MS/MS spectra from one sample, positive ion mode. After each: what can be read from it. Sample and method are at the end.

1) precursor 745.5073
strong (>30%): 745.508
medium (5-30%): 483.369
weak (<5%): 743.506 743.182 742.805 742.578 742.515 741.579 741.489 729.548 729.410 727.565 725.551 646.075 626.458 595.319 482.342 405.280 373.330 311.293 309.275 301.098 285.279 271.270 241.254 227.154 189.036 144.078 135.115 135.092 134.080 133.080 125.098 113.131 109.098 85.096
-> The ion is C38H74NaO12+. A better scan would help confirm this. It comes off at 446 s.

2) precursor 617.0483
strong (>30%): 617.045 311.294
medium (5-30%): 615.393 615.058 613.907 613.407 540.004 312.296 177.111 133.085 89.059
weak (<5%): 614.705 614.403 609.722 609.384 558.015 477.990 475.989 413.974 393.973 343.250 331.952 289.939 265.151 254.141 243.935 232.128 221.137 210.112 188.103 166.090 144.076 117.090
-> Reads as inorganic or metal-containing ion. A better scan would help confirm this. It comes off at 447 s.

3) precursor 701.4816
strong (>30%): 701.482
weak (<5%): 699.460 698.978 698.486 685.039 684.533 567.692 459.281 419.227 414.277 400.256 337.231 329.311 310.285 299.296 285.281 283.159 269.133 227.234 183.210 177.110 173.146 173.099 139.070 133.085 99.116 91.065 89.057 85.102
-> Ion formula probably C36H70NaO11+. A better scan would help confirm this. It comes off at 447 s.

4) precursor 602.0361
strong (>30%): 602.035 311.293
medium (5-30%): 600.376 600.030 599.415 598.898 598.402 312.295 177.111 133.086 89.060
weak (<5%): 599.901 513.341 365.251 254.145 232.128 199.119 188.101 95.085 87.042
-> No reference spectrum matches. No confident formula. By mass alone: 133.086 C6H13O3+, 95.085 C7H11+, 89.060 C4H9O2+. It comes off at 449 s.

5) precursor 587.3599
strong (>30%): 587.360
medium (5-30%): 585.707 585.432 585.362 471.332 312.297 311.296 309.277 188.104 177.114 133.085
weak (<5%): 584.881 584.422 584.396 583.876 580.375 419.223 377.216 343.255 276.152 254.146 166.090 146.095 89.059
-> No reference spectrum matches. No confident formula. By mass alone: 146.095 C10H12N+, 89.059 C4H9O2+. It comes off at 450 s.

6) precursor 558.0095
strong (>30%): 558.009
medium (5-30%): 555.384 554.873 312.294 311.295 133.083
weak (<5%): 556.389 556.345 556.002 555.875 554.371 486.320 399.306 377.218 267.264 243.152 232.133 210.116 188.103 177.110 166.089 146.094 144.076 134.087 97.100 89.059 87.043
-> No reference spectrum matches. No confident formula. By mass alone: 144.076 C5H10N3O2+, 89.059 C4H9O2+, 87.043 C4H7O2+. It comes off at 451 s.

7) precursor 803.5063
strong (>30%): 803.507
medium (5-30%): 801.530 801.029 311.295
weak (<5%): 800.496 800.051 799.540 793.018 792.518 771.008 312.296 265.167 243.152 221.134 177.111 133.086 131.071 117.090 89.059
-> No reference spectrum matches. No confident formula. By mass alone: 133.086 C6H13O3+, 89.059 C4H9O2+. It comes off at 452 s.

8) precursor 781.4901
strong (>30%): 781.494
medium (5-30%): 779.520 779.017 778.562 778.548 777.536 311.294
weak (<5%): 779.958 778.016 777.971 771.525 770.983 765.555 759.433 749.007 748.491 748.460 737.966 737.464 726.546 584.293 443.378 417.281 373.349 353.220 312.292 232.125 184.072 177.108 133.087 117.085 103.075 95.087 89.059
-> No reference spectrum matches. No confident formula. By mass alone: 103.075 C5H11O2+, 89.059 C4H9O2+. It comes off at 454 s.

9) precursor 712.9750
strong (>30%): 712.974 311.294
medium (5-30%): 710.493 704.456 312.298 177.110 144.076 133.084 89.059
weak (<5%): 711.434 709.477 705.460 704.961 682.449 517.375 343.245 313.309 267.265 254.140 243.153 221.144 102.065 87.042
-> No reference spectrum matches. No confident formula. By mass alone: 144.076 C5H10N3O2+, 89.059 C4H9O2+. It comes off at 456 s.

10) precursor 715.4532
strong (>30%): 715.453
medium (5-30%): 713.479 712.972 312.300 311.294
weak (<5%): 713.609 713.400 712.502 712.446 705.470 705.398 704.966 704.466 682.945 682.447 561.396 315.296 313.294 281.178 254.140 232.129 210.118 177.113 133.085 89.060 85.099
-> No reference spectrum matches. No confident formula. By mass alone: 133.085 C6H13O3+, 89.060 C4H9O2+. It comes off at 457 s.

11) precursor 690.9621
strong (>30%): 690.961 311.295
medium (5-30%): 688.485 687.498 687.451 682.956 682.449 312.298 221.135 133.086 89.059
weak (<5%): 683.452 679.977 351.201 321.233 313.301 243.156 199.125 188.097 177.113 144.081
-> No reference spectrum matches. No confident formula. By mass alone: 133.086 C6H13O3+, 89.059 C4H9O2+. It comes off at 457 s.

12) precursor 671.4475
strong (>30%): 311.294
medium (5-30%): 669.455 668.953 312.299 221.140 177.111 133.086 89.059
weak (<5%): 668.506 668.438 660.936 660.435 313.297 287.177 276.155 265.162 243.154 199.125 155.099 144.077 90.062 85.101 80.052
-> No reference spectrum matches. No confident formula. By mass alone: 133.086 C6H13O3+, 89.059 C4H9O2+. It comes off at 457 s.

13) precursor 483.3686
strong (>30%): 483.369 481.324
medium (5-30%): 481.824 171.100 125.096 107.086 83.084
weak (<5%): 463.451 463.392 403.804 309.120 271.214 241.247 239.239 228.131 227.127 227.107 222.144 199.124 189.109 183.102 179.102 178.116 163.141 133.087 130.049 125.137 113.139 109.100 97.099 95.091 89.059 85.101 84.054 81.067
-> Ion formula probably C28H51O6+. A better scan would help confirm this. It comes off at 457 s.

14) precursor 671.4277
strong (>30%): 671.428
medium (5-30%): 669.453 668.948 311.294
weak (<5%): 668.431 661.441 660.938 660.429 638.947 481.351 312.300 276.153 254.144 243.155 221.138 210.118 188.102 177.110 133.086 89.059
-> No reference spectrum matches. No confident formula. By mass alone: 133.086 C6H13O3+, 89.059 C4H9O2+. It comes off at 458 s.

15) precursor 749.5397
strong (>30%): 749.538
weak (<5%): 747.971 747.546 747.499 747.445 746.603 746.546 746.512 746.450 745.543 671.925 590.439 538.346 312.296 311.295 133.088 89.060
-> Ion formula probably C38H78NaO12+. Another ion of the same compound would help confirm this. It comes off at 458 s.

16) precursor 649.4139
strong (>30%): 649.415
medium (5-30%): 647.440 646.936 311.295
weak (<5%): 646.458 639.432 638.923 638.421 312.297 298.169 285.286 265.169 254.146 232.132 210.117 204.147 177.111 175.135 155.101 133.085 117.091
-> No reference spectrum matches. No confident formula. By mass alone: 133.085 C6H13O3+, 117.091 C6H13O2+. It comes off at 459 s.
